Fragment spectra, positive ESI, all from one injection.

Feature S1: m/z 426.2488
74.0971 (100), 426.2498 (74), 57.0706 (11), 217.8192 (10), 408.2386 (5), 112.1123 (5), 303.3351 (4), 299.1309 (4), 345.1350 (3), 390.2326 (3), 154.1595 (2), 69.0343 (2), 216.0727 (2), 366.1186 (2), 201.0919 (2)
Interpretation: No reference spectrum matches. Formula candidates: C22H36NO7+ (47% of fragment height). The first would be C22H35NO7 as [M+H]+. Under C22H36NO7+: fragment formulas: 408.2386 C22H34NO6+, 112.1123 C7H14N+, 74.0971 C4H12N+, 57.0706 C4H9+. It comes off at 212 s.

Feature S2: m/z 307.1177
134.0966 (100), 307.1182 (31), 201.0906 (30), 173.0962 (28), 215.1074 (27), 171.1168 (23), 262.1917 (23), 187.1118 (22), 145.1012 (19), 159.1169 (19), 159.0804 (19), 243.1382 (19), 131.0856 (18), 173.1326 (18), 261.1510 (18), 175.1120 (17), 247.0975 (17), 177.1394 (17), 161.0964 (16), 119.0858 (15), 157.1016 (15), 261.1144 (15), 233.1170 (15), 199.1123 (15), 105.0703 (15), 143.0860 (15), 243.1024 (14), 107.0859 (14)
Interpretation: Ion C16H19O6+, likely [M+H]+ of C16H18O6; structure open. Confidence 0.75. It comes off at 273 s.
Fragment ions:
m/z 307.1182 C16H19O6+ (precursor)
m/z 247.0975 C14H15O4+ (C2H4O2 lost)
m/z 243.1024 C15H15O3+ (CH2O2 + H2O lost)
m/z 215.1074 C14H15O2+ (C2H4O4 lost)
m/z 199.1123 C14H15O+
m/z 187.1118 C13H15O+
m/z 175.1120 C12H15O+
m/z 173.1326 C13H17+
m/z 173.0962 C12H13O+
m/z 171.1168 C13H15+
m/z 161.0964 C11H13O+
m/z 159.1169 C12H15+
m/z 159.0804 C11H11O+
m/z 157.1016 C12H13+
m/z 145.1012 C11H13+
m/z 143.0860 C11H11+
m/z 131.0856 C10H11+
m/z 119.0858 C9H11+
m/z 107.0859 C8H11+
m/z 105.0703 C8H9+

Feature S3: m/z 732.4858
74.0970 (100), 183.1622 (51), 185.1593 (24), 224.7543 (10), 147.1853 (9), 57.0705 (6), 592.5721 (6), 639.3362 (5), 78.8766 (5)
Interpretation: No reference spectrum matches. No confident formula. Small ions: 74.0970 C4H12N+, 57.0705 C4H9+. It comes off at 416 s.

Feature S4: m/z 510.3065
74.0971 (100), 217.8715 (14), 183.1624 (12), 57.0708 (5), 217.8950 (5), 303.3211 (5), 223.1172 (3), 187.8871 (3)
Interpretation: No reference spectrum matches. Formula candidates: C27H44NO8+ (50% of fragment height). Small ions: 74.0971 C4H12N+. It comes off at 518 s.

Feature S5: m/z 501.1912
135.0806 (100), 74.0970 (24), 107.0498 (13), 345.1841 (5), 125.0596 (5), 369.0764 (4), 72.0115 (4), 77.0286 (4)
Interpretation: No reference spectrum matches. No confident formula. Small ions: 135.0806 C9H11O+, 107.0498 C7H7O+, 74.0970 C4H12N+. It comes off at 587 s.

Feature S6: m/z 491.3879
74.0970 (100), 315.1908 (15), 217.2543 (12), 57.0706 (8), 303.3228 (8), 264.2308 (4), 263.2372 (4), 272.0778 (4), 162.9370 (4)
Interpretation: A weak lead: FA 24:1 amide of taurine, C26H51NO4S, [M+NH4]+. Confidence 0.57. It comes off at 627 s.
Fragment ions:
m/z 263.2372 C18H31O+
m/z 74.0970 C4H12N+
m/z 57.0706 C4H9+

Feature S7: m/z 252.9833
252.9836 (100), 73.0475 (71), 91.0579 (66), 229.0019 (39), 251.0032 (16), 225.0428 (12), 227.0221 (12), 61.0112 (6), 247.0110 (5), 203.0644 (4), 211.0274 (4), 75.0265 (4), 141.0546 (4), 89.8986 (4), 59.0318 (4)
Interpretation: Likely metal adduct ion. Confidence 0.91. It comes off at 951 s.

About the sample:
Source given for the study: environmental samples
Mass spectrometer: Q Exactive HF
Preparation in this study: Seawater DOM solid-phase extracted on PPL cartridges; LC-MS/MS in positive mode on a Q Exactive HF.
Extract: PPL solid-phase extraction
Material: seawater dissolved organic matter
Setting: ocean cast 43
Method: LC-MS/MS positive mode, Q Exactive HF
Data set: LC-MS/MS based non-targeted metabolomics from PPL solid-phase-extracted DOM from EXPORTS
Keywords: DOM, LC-MS/MS
